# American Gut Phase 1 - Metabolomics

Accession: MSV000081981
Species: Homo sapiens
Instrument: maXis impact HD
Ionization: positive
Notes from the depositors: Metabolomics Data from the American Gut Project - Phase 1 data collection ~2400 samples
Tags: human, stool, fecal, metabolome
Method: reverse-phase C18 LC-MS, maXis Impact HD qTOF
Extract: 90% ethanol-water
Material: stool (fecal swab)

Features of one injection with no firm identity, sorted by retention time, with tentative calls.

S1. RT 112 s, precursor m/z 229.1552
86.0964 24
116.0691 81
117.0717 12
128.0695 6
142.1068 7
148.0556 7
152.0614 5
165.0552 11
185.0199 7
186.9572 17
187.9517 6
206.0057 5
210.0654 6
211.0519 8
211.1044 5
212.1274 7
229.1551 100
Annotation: Composition C11H21N2O3+; not identified further. This scan alone may not settle the call.

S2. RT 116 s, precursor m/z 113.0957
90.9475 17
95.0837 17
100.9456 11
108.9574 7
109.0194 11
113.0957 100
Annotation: Best ion formula, uncertain: C7H13O+. This scan alone may not settle the call.

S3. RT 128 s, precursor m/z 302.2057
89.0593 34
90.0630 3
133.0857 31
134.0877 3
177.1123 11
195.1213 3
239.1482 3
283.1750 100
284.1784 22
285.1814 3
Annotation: Reads as magnesium adduct ion (MgC16H31O2Na+).

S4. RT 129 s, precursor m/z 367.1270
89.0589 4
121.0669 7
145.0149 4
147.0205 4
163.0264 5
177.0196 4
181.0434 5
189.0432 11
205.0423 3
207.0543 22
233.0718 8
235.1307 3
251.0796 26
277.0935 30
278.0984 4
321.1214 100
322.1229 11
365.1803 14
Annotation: Best ion formula, uncertain: C20H19N2O5+. This scan alone may not settle the call.

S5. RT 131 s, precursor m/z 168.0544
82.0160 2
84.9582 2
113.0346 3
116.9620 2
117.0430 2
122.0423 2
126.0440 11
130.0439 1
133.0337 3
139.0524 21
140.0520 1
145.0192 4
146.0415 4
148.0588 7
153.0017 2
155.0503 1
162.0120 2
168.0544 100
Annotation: Losses from the precursor: C2H2O to 126.0440. Small ions: 113.0346 C4H5N2O2+.

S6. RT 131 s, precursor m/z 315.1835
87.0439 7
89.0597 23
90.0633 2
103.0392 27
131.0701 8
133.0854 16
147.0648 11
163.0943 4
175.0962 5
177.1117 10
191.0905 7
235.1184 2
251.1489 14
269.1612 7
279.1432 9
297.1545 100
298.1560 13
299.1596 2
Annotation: Reads as magnesium adduct ion (MgC15H31O3S+).

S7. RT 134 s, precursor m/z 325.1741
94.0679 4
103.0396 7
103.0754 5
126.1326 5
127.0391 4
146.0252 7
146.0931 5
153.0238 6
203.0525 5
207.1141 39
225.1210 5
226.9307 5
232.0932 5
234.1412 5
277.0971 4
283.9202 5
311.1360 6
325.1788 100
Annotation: Small ions: 127.0391 C6H7O3+, 103.0754 C5H11O2+.

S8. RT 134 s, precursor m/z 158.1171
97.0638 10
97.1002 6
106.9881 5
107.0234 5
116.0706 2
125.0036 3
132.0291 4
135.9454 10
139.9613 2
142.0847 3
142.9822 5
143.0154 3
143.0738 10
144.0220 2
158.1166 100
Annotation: Composition C8H16NO2+; not identified further. This scan alone may not settle the call.
